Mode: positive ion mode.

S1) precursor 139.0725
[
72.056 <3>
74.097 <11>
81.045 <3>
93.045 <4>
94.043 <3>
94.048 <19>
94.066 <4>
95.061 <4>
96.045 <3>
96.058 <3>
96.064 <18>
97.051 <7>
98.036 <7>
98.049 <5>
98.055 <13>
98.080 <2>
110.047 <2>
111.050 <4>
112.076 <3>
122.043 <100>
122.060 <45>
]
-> Best ion formula, uncertain: C4H7N6+. May be an in-source fragment. Some main peaks are unassigned, so the spectrum may be mixed. Retention time: 74 s.

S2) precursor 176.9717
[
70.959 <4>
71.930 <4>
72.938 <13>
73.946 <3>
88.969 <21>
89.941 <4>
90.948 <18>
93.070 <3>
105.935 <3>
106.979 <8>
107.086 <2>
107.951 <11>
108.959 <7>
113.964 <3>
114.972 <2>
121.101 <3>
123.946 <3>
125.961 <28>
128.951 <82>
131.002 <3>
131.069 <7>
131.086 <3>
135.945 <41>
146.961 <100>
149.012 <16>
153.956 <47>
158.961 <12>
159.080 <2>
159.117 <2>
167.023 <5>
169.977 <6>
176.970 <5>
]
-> Reads as iron adduct ion (FeC4H6N2ONa+). Estimated probability 0.93. Retention time: 42 s.

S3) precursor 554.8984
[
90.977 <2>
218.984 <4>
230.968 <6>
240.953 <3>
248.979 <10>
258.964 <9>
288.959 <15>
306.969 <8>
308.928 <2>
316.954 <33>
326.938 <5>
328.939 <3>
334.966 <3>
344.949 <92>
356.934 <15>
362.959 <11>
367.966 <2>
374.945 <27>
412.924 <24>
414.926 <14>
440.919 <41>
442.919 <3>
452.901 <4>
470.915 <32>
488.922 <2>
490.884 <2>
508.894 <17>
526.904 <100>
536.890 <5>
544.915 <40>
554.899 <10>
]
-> Reads as inorganic or metal-containing ion. Estimated probability 0.80. Retention time: 61 s.

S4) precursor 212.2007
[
70.066 <13> [C4H8N+]
71.050 <3>
71.069 <5>
71.086 <6> [C5H11+]
72.045 <9> [C3H6NO+]
72.938 <2>
81.070 <3>
83.086 <30> [C6H11+]
86.097 <12> [C5H12N+]
87.100 <9>
93.070 <3>
95.086 <11> [C7H11+]
97.102 <45> [C7H13+]
98.061 <6> [C5H8NO+]
99.064 <6>
100.076 <2>
107.086 <3>
109.101 <5> [C8H13+]
111.117 <7> [C8H15+]
113.964 <4>
114.092 <3>
114.128 <4> [C7H16N+]
128.143 <2>
131.974 <2>
135.117 <4> [C10H15+]
139.132 <4>
142.123 <2>
149.132 <7> [C11H17+]
152.142 <2>
155.060 <3>
156.138 <4>
167.143 <4>
170.154 <26> [C10H20NO+]
170.190 <100> [C11H24N+]
184.153 <8>
212.201 <52> [precursor]
]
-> C13H26NO+; most likely C13H25NO as [M+H]+. No structure assigned. Estimated probability 0.82. Retention time: 37 s.
Chance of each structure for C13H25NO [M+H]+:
- N-undec-10-enylacetamide, C=CCCCCCCCCCNC(C)=O (16%)
- other (84%)

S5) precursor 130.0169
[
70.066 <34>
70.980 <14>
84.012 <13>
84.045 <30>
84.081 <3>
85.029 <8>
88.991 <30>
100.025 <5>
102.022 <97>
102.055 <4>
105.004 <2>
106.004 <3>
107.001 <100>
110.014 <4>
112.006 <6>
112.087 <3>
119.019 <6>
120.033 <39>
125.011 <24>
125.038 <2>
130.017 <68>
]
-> Neutral losses: CO to 102.022, CH2O2 to 84.012. Formula: undetermined. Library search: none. Retention time: 71 s.

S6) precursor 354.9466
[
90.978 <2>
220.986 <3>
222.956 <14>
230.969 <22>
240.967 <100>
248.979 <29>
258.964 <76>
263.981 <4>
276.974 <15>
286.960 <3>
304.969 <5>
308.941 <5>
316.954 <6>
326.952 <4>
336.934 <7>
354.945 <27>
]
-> Reads as inorganic or metal-containing ion. Estimated probability 0.80. Retention time: 64 s.

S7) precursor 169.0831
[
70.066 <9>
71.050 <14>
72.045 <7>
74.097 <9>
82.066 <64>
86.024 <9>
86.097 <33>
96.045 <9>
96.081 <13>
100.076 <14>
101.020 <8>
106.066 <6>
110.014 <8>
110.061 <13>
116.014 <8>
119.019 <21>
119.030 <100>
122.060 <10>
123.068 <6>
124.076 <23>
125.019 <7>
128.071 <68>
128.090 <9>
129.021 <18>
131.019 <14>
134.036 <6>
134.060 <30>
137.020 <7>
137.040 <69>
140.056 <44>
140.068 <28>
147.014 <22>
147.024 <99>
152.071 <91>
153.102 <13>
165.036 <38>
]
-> Low-mass fragments fit 128.071 C6H10NO2+, 124.076 C7H10NO+, 122.060 C7H8NO+, 100.076 C5H10NO+, 96.081 C6H10N+. Formula: undetermined. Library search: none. Retention time: 72 s.

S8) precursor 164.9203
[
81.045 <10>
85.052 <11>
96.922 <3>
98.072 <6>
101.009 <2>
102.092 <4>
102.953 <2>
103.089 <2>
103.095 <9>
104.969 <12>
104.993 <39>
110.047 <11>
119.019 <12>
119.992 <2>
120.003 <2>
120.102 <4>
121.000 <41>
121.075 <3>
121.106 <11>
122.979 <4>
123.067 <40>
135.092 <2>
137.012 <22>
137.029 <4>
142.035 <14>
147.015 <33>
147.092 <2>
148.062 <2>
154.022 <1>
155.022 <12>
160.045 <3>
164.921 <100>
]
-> Formula: undetermined. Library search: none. Retention time: 68 s.

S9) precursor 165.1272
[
79.055 <12> [C6H7+]
80.946 <5>
81.071 <27> [C6H9+]
91.055 <22> [C7H7+]
93.070 <14> [C7H9+]
95.050 <14> [C6H7O+]
95.086 <33> [C7H11+]
96.996 <15>
105.070 <19> [C8H9+]
107.086 <39> [C8H11+]
109.065 <33> [C7H9O+]
109.102 <30> [C8H13+]
111.080 <8> [C7H11O+]
116.966 <23>
118.963 <22>
119.018 <6>
119.086 <41> [C9H11+]
121.065 <5> [C8H9O+]
121.101 <16> [C9H13+]
123.044 <6>
123.081 <33> [C8H11O+]
123.117 <7> [C9H15+]
136.089 <6>
137.060 <9>
137.070 <8>
137.096 <23> [C9H13O+]
141.970 <11>
141.979 <68>
147.081 <7>
147.117 <21> [C11H15+]
159.988 <8>
165.127 <100> [precursor]
]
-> Ion formula C11H17O+; adduct and structure open. A better scan would help confirm this. Estimated probability 0.96. Retention time: 45 s.

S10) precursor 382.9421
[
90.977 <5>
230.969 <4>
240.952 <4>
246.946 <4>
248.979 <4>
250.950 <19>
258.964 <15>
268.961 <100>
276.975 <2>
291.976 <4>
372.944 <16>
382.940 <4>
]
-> Reads as inorganic or metal-containing ion. Estimated probability 0.80. Retention time: 65 s.

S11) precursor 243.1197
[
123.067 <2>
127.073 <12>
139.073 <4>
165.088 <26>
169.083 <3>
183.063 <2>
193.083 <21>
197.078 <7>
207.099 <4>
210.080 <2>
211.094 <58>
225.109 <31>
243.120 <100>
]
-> Neutral losses: H2O to 225.109, CH4O to 211.094, C2H6O to 197.078. Tentative formulas, best first: C10H20NaO5+ 0.09. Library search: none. Retention time: 73 s.

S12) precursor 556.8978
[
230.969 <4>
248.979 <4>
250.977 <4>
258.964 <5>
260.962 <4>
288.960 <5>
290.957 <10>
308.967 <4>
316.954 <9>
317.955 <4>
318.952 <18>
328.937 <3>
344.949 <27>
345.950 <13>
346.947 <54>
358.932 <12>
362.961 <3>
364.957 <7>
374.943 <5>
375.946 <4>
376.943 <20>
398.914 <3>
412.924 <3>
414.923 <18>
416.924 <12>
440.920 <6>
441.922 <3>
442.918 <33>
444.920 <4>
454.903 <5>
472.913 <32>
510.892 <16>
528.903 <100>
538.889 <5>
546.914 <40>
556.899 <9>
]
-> Reads as inorganic or metal-containing ion. Estimated probability 0.80. Retention time: 60 s.

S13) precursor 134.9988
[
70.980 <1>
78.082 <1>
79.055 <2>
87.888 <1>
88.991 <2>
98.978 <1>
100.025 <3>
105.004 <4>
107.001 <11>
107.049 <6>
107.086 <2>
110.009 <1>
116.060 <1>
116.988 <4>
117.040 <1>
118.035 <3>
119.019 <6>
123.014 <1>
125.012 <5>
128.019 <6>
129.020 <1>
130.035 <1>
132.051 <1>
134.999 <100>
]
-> Neutral losses: H2O to 116.988. Formula: undetermined. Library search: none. Retention time: 59 s.

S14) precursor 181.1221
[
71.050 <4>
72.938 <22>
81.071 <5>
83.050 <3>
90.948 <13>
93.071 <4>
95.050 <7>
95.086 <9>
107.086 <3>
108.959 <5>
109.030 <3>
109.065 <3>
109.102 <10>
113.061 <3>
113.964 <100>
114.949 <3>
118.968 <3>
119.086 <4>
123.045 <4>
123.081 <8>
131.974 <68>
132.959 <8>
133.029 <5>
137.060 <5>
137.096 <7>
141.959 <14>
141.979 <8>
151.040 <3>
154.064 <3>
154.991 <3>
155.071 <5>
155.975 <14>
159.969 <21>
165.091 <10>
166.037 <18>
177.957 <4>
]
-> Best ion formula, uncertain: C11H17O2+. This spectrum alone may not be enough to confirm it. Some main peaks are unassigned, so the spectrum may be mixed. Retention time: 35 s.

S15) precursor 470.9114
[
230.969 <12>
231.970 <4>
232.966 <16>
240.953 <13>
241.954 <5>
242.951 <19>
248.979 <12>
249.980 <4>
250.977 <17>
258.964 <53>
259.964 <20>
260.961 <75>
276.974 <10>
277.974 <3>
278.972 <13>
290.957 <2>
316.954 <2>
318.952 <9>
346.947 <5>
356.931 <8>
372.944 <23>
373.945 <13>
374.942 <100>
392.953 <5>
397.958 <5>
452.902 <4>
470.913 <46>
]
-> Reads as inorganic or metal-containing ion. Estimated probability 0.80. Retention time: 56 s.

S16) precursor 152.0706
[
79.055 <4> [C6H7+]
82.066 <3>
84.081 <2>
91.055 <3>
92.050 <3>
93.058 <3>
93.070 <5> [C7H9+]
95.050 <5> [C6H7O+]
96.045 <3>
106.065 <3>
107.050 <20> [C7H7O+]
107.086 <10>
109.102 <9>
110.060 <100> [C6H8NO+]
111.044 <3>
124.076 <4>
134.060 <8> [C8H8NO+]
135.044 <4>
135.080 <7>
152.071 <28> [precursor]
]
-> Ion formula C8H10NO2+; adduct and structure open. A better scan would help confirm this. Estimated probability 0.98. Retention time: 38 s.

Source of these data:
Study organism: Streptomyces
Instrument: Q Exactive
Extract: methanol
Study: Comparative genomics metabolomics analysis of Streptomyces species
